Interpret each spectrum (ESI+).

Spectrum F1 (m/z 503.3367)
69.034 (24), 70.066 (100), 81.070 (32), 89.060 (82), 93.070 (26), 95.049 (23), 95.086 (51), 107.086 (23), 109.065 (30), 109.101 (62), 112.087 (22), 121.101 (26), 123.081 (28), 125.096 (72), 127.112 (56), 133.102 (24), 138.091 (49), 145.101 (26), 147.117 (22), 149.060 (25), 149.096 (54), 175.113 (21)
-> By mass alone: 149.096 C10H13O+, 147.117 C11H15+, 145.101 C11H13+, 133.102 C10H13+, 127.112 C8H15O+, 125.096 C8H13O+, 123.081 C8H11O+, 121.101 C9H13+, 112.087 C5H10N3+, 109.101 C8H13+, 109.065 C7H9O+, 107.086 C8H11+, 95.086 C7H11+, 95.049 C6H7O+, 93.070 C7H9+, 89.060 C4H9O2+, 81.070 C6H9+, 70.066 C4H8N+, 69.034 C4H5O+. Often a marker: 89.060 (polyethylene glycol unit), 70.066 (proline immonium); isomers are possible. tR 5.1 min.

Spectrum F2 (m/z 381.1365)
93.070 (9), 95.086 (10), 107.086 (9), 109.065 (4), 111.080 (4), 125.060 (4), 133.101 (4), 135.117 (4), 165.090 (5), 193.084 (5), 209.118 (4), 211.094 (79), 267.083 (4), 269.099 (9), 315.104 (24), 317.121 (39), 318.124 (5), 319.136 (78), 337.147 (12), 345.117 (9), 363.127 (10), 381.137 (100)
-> Formula candidates: C13H26NaO11+ (91% of fragment height). Neutral losses: H2O to 363.127, 2 H2O to 345.117, CO2 to 337.147, CH2O2 + H2O to 317.121. By mass alone: 135.117 C10H15+, 133.101 C10H13+, 125.060 C7H9O2+, 107.086 C8H11+, 95.086 C7H11+, 93.070 C7H9+. tR 5.1 min.

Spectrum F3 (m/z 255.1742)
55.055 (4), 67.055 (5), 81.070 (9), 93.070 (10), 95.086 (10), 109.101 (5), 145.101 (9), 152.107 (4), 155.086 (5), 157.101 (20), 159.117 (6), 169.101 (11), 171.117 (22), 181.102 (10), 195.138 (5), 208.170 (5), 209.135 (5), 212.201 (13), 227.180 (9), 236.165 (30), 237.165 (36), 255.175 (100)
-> Composition C18H23O+; not identified further. Estimated probability 1.00. tR 5.1 min.
Peak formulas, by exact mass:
  255.175 precursor
  227.180 C17H23+
  181.102 C14H13+
  171.117 C13H15+
  169.101 C13H13+
  159.117 C12H15+
  157.101 C12H13+
  155.086 C12H11+
  145.101 C11H13+
  109.101 C8H13+
  95.086 C7H11+
  93.070 C7H9+
  81.070 C6H9+
  67.055 C5H7+
  55.055 C4H7+

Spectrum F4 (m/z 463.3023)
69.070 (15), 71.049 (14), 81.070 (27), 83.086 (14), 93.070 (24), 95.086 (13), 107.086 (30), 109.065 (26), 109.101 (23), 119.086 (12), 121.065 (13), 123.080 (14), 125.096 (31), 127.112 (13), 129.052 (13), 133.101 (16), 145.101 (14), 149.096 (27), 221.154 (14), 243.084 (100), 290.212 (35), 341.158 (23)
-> By mass alone: 149.096 C10H13O+, 145.101 C11H13+, 133.101 C10H13+, 127.112 C8H15O+, 125.096 C8H13O+, 123.080 C8H11O+, 121.065 C8H9O+, 119.086 C9H11+, 109.101 C8H13+, 109.065 C7H9O+, 107.086 C8H11+, 95.086 C7H11+, 93.070 C7H9+, 83.086 C6H11+, 81.070 C6H9+, 71.049 C4H7O+, 69.070 C5H9+. tR 5.1 min.

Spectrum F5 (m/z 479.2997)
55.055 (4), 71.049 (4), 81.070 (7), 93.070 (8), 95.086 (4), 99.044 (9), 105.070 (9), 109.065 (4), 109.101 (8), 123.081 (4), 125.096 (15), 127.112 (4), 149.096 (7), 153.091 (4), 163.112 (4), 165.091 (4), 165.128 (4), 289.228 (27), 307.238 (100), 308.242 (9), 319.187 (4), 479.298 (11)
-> By mass alone: 149.096 C10H13O+, 125.096 C8H13O+, 109.101 C8H13+, 105.070 C8H9+, 99.044 C5H7O2+, 93.070 C7H9+, 81.070 C6H9+. tR 5.1 min.

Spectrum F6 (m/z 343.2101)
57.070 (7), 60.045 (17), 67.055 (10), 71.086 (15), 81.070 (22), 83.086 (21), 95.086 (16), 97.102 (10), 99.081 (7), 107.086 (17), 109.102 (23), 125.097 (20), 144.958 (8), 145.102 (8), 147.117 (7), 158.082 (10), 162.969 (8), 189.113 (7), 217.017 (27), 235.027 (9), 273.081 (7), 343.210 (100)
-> Ion formula probably C18H31O6+. Another ion of the same compound would help confirm this. Estimated probability 0.62. tR 5.1 min.
Peak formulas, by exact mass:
  343.210 precursor
  189.113 C9H17O4+
  147.117 C11H15+
  145.102 C11H13+
  125.097 C8H13O+
  109.102 C8H13+
  107.086 C8H11+
  99.081 C6H11O+
  97.102 C7H13+
  95.086 C7H11+
  83.086 C6H11+
  81.070 C6H9+
  71.086 C5H11+
  67.055 C5H7+
  57.070 C4H9+

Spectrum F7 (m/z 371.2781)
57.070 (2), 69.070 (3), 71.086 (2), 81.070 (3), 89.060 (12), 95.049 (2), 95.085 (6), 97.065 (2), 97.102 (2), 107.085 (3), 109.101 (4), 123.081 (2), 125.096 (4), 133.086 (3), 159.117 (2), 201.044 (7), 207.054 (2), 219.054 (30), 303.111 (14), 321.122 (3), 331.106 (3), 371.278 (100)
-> Ion formula probably C21H39O5+. A better scan would help confirm this. tR 5.1 min.

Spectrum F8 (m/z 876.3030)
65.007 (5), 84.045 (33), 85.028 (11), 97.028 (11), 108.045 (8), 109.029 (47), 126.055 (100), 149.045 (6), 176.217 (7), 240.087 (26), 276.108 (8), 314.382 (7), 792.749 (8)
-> By mass alone: 149.045 C5H9O5+, 126.055 C6H8NO2+, 109.029 C6H5O2+, 108.045 C6H6NO+, 97.028 C5H5O2+, 85.028 C4H5O2+, 84.045 C4H6NO+. Often a marker: 84.045 (glutamate or glutamine fragment); isomers are possible. tR 5.2 min.

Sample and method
Sample origin: Homo sapiens
Acquired on: Q Exactive
Run details: swab type: S3; extract: 100% water; method: C18 RP-UHPLC Q Exactive positive; material: feces
Dataset: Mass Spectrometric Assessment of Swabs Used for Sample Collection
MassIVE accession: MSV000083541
